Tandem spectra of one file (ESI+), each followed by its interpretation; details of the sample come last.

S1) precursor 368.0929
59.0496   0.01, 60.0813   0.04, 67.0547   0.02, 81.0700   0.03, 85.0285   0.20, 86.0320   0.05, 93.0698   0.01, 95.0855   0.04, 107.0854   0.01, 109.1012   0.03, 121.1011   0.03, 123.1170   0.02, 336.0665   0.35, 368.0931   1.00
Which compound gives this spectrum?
Mass differences fit CH4O to 336.0665. Ranked ion formulas (unconfirmed): C20H15FNO5+, score 0.65; C23H14NO4+, score 0.09. Top candidate: [M+H]+ of C20H14FNO5. Assuming C20H15FNO5+: fragment formulas: 336.0665 C19H11FNO4+, 93.0698 C7H9+, 85.0285 C4H5O2+, 81.0700 C6H9+, 67.0547 C5H7+. Eluted at 266 s.

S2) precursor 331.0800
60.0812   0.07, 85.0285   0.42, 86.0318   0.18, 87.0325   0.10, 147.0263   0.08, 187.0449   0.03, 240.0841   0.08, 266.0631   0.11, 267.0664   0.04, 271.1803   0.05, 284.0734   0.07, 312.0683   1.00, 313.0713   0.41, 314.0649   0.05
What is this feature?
By mass alone: 85.0285 C4H5O2+, 60.0812 C3H10N+. Commonly read as 85.0285 (the acylcarnitine marker), though other structures fit. Eluted at 245 s.

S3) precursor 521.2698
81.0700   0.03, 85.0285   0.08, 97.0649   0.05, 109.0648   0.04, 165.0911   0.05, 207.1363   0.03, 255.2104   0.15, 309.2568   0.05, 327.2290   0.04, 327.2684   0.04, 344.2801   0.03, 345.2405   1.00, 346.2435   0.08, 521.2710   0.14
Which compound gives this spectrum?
Ion C26H42NaO9+, likely [M+Na]+ of C26H42O9; structure open. (p = 0.89). Eluted at 252 s.
Peak assignments: 85.0285 C4H5O2+; 97.0649 C6H9O+; 109.0648 C7H9O+; 165.0911 C10H13O2+; 255.2104 C19H27+; 327.2684 C23H35O+; 345.2405 C20H34NaO3+; 521.2710 precursor

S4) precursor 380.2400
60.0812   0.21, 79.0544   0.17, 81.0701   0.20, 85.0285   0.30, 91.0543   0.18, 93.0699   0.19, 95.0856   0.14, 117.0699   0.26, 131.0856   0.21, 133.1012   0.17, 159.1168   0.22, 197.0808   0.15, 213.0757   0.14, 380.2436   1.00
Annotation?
Ion formula probably C21H34NO5+. (p = 0.79). Eluted at 223 s.
Peak assignments: 60.0812 C3H10N+; 79.0544 C6H7+; 81.0701 C6H9+; 85.0285 C4H5O2+; 91.0543 C7H7+; 93.0699 C7H9+; 95.0856 C7H11+; 117.0699 C9H9+; 131.0856 C10H11+; 133.1012 C10H13+; 159.1168 C12H15+; 197.0808 C10H13O4+; 213.0757 C10H13O5+; 380.2436 precursor

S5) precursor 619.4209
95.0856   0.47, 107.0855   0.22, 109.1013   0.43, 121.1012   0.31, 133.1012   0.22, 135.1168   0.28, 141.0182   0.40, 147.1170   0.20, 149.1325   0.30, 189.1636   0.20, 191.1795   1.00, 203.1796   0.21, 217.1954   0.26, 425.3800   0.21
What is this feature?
Ion C36H59O8+, likely [M+H]+ of C36H58O8; structure open. (p = 0.70). Eluted at 265 s.
Peak assignments: 95.0856 C7H11+; 107.0855 C8H11+; 109.1013 C8H13+; 121.1012 C9H13+; 133.1012 C10H13+; 135.1168 C10H15+; 141.0182 C6H5O4+; 147.1170 C11H15+; 149.1325 C11H17+; 189.1636 C14H21+; 191.1795 C14H23+; 203.1796 C15H23+; 217.1954 C16H25+; 425.3800 C30H49O+

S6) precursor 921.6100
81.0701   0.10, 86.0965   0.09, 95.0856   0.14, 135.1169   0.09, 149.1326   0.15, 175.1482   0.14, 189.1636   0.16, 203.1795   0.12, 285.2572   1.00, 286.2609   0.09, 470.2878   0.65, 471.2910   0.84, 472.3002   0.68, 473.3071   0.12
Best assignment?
By mass alone: 149.1326 C11H17+, 135.1169 C10H15+, 95.0856 C7H11+, 86.0965 C5H12N+, 81.0701 C6H9+. Eluted at 248 s.

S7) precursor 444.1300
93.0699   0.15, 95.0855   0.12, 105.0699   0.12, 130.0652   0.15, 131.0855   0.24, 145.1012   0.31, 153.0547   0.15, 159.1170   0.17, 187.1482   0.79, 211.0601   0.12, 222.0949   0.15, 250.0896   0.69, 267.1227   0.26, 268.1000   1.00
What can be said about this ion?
By mass alone: 159.1170 C12H15+, 153.0547 C8H9O3+, 145.1012 C11H13+, 131.0855 C10H11+, 130.0652 C9H8N+, 105.0699 C8H9+, 95.0855 C7H11+, 93.0699 C7H9+. Commonly read as 130.0652 (indole methylene), though other structures fit. Ranked ion formulas (unconfirmed): C19H26NO9S+, score 0.21; C23H26NO4S2+, score 0.17. Eluted at 189 s.

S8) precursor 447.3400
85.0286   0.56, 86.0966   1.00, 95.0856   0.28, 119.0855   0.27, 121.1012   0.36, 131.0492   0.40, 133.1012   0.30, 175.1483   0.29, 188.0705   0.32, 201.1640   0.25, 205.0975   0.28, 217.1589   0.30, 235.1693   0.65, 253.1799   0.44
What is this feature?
By mass alone: 133.1012 C10H13+, 121.1012 C9H13+, 119.0855 C9H11+, 95.0856 C7H11+, 86.0966 C5H12N+, 85.0286 C4H5O2+. Commonly read as 86.0966 (leucine or isoleucine immonium), though other structures fit. Eluted at 158 s.

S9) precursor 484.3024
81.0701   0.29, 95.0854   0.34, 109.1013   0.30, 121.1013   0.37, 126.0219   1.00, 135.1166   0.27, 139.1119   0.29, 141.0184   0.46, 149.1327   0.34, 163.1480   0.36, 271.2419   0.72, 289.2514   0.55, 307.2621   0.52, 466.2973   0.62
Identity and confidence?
Ion formula probably C27H43NNaO5+. Another ion of the same compound would help confirm this. (p = 0.67). Eluted at 293 s.
Peak assignments: 81.0701 C6H9+; 95.0854 C7H11+; 109.1013 C8H13+; 121.1013 C9H13+; 135.1166 C10H15+; 139.1119 C9H15O+; 141.0184 C6H5O4+; 149.1327 C11H17+; 163.1480 C12H19+; 271.2419 C20H31+

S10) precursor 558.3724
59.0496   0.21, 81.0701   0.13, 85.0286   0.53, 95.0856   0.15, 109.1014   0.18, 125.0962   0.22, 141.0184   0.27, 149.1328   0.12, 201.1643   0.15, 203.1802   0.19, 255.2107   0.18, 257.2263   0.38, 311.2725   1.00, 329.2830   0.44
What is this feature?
By mass alone: 149.1328 C11H17+, 125.0962 C8H13O+, 109.1014 C8H13+, 95.0856 C7H11+, 85.0286 C4H5O2+, 81.0701 C6H9+, 59.0496 C3H7O+. Eluted at 266 s.

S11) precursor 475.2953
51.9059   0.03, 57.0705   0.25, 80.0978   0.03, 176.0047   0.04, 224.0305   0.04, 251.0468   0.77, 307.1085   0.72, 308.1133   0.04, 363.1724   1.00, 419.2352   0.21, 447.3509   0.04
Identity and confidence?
[M+H]+ of C28H43O4P; best candidate, uncertain: bis(2,4-ditert-butylphenyl) hydrogen phosphate, CC(C)(C)c1ccc(OP(=O)(O)Oc2ccc(C(C)(C)C)cc2C(C)(C)C)c(C(C)(C)C)c1. Likely class: Organic phosphoric acids and derivatives. (p = 0.58). Eluted at 364 s.
Peak assignments: 57.0705 C4H9+; 251.0468 C12H12O4P+; 307.1085 C16H20O4P+; 363.1724 C20H28O4P+; 419.2352 C24H36O4P+
Candidates for C28H43O4P [M+H]+, with the chance of each: bis(2,4-ditert-butylphenyl) hydrogen phosphate, CC(C)(C)c1ccc(OP(=O)(O)Oc2ccc(C(C)(C)C)cc2C(C)(C)C)c(C(C)(C)C)c1 0.58; none of these 0.42

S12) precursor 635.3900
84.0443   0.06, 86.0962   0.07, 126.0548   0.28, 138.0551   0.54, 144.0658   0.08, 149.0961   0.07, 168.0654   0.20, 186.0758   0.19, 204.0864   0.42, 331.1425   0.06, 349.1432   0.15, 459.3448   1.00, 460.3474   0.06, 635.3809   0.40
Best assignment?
Ion formula probably C34H55N2O9+. (p = 0.75). Eluted at 273 s.
Peak assignments: 84.0443 C4H6NO+; 86.0962 C5H12N+; 126.0548 C6H8NO2+; 138.0551 C7H8NO2+; 144.0658 C6H10NO3+; 149.0961 C10H13O+; 168.0654 C8H10NO3+; 186.0758 C8H12NO4+; 204.0864 C8H14NO5+; 331.1425 C21H19N2O2+; 349.1432 C22H21O4+

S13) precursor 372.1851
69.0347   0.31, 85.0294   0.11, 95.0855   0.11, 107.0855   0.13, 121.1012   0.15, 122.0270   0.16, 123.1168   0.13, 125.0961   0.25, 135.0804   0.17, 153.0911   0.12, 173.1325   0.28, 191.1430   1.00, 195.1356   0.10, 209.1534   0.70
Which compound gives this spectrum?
Ion C18H30NO5S+, likely [M+H]+ of C18H29NO5S; structure open. Likely class: Carboxylic acids and derivatives. (p = 0.89). Eluted at 175 s.
Peak assignments: 85.0294 C4H5O2+; 95.0855 C7H11+; 107.0855 C8H11+; 121.1012 C9H13+; 122.0270 C3H8NO2S+; 123.1168 C9H15+; 125.0961 C8H13O+; 135.0804 C9H11O+; 153.0911 C9H13O2+; 173.1325 C13H17+; 191.1430 C13H19O+; 209.1534 C13H21O2+

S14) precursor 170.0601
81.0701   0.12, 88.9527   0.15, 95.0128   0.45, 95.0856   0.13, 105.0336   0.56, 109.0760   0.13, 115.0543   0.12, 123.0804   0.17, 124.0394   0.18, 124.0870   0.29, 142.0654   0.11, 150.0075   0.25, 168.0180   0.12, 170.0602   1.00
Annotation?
Ion formula probably C11H8NO+. The call may need more than this one scan. Eluted at 266 s.

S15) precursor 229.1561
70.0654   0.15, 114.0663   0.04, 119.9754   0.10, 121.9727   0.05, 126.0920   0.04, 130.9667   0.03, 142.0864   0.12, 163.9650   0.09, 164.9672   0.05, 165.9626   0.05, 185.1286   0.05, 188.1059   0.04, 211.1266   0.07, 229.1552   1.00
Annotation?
By mass alone: 142.0864 C7H12NO2+, 126.0920 C7H12NO+, 70.0654 C4H8N+. Commonly read as 70.0654 (proline immonium), though other structures fit. Eluted at 364 s.

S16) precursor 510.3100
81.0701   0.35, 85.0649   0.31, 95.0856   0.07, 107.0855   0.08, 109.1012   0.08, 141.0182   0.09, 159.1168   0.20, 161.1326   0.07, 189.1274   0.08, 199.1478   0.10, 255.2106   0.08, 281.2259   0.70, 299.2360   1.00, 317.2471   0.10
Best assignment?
By mass alone: 161.1326 C12H17+, 159.1168 C12H15+, 109.1012 C8H13+, 107.0855 C8H11+, 95.0856 C7H11+, 85.0649 C5H9O+, 81.0701 C6H9+. Ranked ion formulas (unconfirmed): C24H48NO8S+, score 0.18. Eluted at 268 s.

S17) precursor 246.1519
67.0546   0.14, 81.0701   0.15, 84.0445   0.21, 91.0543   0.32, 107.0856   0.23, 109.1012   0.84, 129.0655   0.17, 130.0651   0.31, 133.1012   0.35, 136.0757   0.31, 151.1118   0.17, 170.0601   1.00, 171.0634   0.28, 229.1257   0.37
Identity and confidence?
Ion formula C12H24NO2S+; adduct and structure open. (p = 0.97). Eluted at 194 s.
Peak assignments: 67.0546 C5H7+; 81.0701 C6H9+; 84.0445 C4H6NO+; 91.0543 C7H7+; 107.0856 C8H11+; 109.1012 C8H13+; 133.1012 C10H13+; 151.1118 C10H15O+; 229.1257 C12H21O2S+

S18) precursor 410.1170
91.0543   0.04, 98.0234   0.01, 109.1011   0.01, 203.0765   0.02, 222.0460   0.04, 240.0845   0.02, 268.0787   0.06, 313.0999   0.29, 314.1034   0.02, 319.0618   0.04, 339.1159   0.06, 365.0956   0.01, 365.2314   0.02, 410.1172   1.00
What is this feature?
Ranked ion formulas (unconfirmed): C21H20N3O4S+, score 0.62. Top candidate: [M+H]+ of C21H19N3O4S. Assuming C21H20N3O4S+: peaks explained: 339.1159 C19H19N2O2S+, 313.0999 C17H17N2O2S+, 268.0787 C16H14NOS+, 240.0845 C15H14NS+, 91.0543 C7H7+. Eluted at 268 s.

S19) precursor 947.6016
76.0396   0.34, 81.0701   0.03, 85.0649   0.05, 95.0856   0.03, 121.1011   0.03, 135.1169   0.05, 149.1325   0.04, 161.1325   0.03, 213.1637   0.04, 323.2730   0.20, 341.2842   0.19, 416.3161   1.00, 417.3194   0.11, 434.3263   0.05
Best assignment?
Ion formula probably C53H88O12P+. Eluted at 254 s.

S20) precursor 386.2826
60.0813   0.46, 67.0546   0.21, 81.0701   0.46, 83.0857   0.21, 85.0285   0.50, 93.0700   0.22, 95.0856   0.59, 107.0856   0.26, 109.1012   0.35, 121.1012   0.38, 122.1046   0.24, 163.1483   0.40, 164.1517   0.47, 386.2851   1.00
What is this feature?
By mass alone: 163.1483 C12H19+, 121.1012 C9H13+, 109.1012 C8H13+, 107.0856 C8H11+, 95.0856 C7H11+, 93.0700 C7H9+, 85.0285 C4H5O2+, 83.0857 C6H11+, 81.0701 C6H9+, 67.0546 C5H7+, 60.0813 C3H10N+. Commonly read as 85.0285 (the acylcarnitine marker), though other structures fit. Eluted at 256 s.

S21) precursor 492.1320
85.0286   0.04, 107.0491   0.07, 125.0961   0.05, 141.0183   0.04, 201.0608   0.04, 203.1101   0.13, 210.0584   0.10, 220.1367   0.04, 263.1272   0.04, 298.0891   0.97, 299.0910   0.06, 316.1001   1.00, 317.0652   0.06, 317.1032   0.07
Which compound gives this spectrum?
Mass differences fit C6H8O6 to 316.1001. Ranked ion formulas (unconfirmed): C23H26NO9S+, score 0.65. Assuming C23H26NO9S+: fragments: 317.0652 C16H13O7+, 316.1001 C17H18NO3S+, 298.0891 C17H16NO2S+, 263.1272 C15H19O4+, 210.0584 C10H12NO2S+, 203.1101 C10H19O2S+, 201.0608 C5H13O8+, 141.0183 C6H5O4+, 125.0961 C8H13O+, 107.0491 C7H7O+, 85.0286 C4H5O2+. Eluted at 168 s.

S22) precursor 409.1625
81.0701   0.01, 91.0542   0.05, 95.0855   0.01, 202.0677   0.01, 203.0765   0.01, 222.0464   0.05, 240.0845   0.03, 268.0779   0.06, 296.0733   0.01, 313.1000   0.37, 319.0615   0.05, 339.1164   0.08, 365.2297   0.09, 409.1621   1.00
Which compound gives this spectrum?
Ion formula C22H26NaO6+; adduct and structure open. Another ion of the same compound would help confirm this. Eluted at 268 s.

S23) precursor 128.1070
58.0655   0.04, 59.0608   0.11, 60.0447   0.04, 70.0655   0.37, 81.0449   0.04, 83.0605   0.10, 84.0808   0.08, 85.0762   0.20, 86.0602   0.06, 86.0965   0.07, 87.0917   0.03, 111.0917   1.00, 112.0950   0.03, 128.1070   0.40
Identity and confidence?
Ion C7H14NO+, likely [M+H]+ of C7H13NO; structure open. Some main peaks are unassigned, so the spectrum may be mixed. Eluted at 375 s.

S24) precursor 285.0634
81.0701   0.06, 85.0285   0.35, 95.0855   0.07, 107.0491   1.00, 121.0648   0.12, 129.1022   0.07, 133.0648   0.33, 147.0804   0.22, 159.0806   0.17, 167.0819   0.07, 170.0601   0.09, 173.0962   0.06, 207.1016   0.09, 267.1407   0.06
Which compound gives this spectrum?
Ion formula probably C13H14KN2O3+. Another ion of the same compound would help confirm this. (p = 0.53). Eluted at 158 s.
Peak assignments: 81.0701 C6H9+; 85.0285 C4H5O2+; 95.0855 C7H11+; 107.0491 C7H7O+; 121.0648 C8H9O+; 133.0648 C9H9O+; 147.0804 C10H11O+; 159.0806 C11H11O+; 167.0819 C8H11N2O2+; 170.0601 C11H8NO+; 173.0962 C12H13O+

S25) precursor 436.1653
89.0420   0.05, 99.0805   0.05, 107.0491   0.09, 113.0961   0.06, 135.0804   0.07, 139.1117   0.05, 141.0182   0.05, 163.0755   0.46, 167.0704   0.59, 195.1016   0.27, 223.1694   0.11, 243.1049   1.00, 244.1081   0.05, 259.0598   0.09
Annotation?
By mass alone: 113.0961 C7H13O+. Eluted at 191 s.

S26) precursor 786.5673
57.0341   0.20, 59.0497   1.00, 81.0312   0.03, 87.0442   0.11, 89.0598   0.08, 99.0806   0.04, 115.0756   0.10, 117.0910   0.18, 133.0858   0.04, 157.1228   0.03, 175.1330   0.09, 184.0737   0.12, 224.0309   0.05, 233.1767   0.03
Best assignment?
By mass alone: 117.0910 C6H13O2+, 115.0756 C6H11O2+, 89.0598 C4H9O2+, 87.0442 C4H7O2+, 59.0497 C3H7O+, 57.0341 C3H5O+. Eluted at 384 s.

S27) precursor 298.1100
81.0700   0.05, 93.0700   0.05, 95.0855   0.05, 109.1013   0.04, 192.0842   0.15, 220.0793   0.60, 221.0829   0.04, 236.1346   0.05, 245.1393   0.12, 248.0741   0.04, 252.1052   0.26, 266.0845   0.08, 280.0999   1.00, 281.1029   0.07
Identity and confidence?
Ion C14H20NO4S+, likely [M+H]+ of C14H19NO4S; structure open. (p = 0.80). Eluted at 245 s.
Peak assignments: 81.0700 C6H9+; 93.0700 C7H9+; 95.0855 C7H11+; 109.1013 C8H13+; 192.0842 C11H14NS+; 220.0793 C12H14NOS+; 252.1052 C13H18NO2S+; 266.0845 C13H16NO3S+; 280.0999 C14H18NO3S+

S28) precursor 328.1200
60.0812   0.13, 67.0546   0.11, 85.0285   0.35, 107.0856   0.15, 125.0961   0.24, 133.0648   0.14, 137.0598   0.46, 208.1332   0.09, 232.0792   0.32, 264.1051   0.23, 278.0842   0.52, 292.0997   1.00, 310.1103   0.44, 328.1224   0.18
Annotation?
Mass differences fit H2O to 310.1103, 2 H2O to 292.0997, CH2O2 + H2O to 264.1051. Ranked ion formulas (unconfirmed): C15H22NO5S+, score 0.56. Top candidate: [M+H]+ of C15H21NO5S. Assuming C15H22NO5S+: main product ions: 310.1103 C15H20NO4S+, 292.0997 C15H18NO3S+, 278.0842 C14H16NO3S+, 264.1051 C14H18NO2S+, 232.0792 C13H14NOS+, 208.1332 C12H18NO2+, 137.0598 C8H9O2+, 133.0648 C9H9O+, 125.0961 C8H13O+, 107.0856 C8H11+, 85.0285 C4H5O2+, 67.0546 C5H7+, 60.0812 C3H10N+. Eluted at 176 s.

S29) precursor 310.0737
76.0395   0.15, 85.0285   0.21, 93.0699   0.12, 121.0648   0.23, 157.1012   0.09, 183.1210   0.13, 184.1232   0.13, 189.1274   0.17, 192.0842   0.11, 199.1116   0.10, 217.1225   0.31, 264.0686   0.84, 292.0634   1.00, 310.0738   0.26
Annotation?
Ion formula probably C14H16NO5S+. (p = 0.64). Eluted at 208 s.
Peak assignments: 76.0395 C2H6NO2+; 85.0285 C4H5O2+; 93.0699 C7H9+; 121.0648 C8H9O+; 157.1012 C12H13+; 192.0842 C11H14NS+; 264.0686 C13H14NO3S+; 292.0634 C14H14NO4S+; 310.0738 precursor

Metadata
Organism: Homo sapiens
Instrument: Q Exactive
Extract: methanol
Clinical group: healthy
Method: C18 positive ESI, Q Exactive
Material: urine
Study: Amerindians UrbanizationGradient
MassIVE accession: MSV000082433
